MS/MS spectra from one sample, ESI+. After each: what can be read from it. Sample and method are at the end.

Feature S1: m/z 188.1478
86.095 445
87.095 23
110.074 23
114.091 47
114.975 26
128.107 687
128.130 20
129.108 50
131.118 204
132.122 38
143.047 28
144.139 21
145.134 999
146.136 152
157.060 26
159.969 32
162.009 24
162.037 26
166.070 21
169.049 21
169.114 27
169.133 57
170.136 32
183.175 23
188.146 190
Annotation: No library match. No formula scored well. RT 0.8 min.

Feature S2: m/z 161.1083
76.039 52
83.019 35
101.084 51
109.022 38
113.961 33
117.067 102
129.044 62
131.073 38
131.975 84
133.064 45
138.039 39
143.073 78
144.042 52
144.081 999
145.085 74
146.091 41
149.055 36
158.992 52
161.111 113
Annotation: Tentatively Tryptamine, NCCc1c[nH]c2ccccc12 (C10H12N2, [M+H]+). A better scan would help confirm this. RT 1.2 min.
Peaks: 144.081: C10H10N+
Chance of each structure for C10H12N2 [M+H]+: Tryptamine, NCCc1c[nH]c2ccccc12, p=63%; not listed, p=37%

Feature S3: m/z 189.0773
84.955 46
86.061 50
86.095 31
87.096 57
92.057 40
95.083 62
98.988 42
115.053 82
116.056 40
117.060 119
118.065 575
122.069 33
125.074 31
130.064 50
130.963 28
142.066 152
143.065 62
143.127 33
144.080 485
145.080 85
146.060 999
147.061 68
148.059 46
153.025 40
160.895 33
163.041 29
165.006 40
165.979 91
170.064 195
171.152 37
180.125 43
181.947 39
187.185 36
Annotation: Tentative composition C8H13O5+. May be an in-source fragment. Much of the strong signal is not assigned to this ion. RT 1.0 min.

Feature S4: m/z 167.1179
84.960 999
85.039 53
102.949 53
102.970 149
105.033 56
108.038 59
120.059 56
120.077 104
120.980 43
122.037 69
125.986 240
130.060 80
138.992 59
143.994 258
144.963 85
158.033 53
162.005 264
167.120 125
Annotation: Tentative composition C9H15N2O+. This ion alone may not settle the call. Much of the strong signal is not assigned to this ion. RT 0.9 min.

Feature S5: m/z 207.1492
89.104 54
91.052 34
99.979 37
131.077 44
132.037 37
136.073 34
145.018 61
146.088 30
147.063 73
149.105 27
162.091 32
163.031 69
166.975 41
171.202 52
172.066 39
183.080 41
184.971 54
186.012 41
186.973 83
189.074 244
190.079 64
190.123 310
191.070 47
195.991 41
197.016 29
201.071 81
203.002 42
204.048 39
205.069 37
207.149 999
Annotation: C12H19N2O+; most likely C12H18N2O as [M+H]+. No structure assigned. RT 1.1 min.

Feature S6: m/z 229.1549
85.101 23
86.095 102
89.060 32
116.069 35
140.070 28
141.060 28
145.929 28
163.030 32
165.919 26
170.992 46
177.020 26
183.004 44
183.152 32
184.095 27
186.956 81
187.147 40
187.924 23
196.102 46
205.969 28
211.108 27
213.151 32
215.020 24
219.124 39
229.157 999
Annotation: The ion is C11H21N2O3+. A better scan would help confirm this. RT 0.8 min.

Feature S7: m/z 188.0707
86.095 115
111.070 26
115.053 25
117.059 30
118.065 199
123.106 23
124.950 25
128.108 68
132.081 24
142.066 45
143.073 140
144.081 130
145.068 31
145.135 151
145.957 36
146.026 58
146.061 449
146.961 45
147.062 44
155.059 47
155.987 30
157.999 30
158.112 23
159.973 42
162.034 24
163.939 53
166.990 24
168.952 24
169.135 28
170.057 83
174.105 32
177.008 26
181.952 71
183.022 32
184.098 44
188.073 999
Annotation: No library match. No formula scored well. Neutral losses: C2H2O to 146.061, CO2 to 144.081, CH2O2 to 142.066. Small ions: 144.081 C10H10N+, 142.066 C10H8N+, 132.081 C9H10N+. RT 0.9 min.

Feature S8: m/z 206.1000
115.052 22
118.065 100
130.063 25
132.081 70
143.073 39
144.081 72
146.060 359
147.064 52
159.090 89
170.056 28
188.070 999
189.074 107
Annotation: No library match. No formula scored well. Small ions: 144.081 C10H10N+, 132.081 C9H10N+, 118.065 C8H8N+. RT 0.9 min.

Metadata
Species: Homo sapiens
Instrument: impact
Study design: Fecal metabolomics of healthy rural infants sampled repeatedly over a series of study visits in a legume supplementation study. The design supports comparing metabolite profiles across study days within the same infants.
This injection: method: C18 reverse phase, ESI positive, Maxis Impact HD; time: day 24; extract: ethanol-water (9:1); material: feces; clinical group: healthy
Study: Malawi Legume Study
Tags: Stool, metabolomics
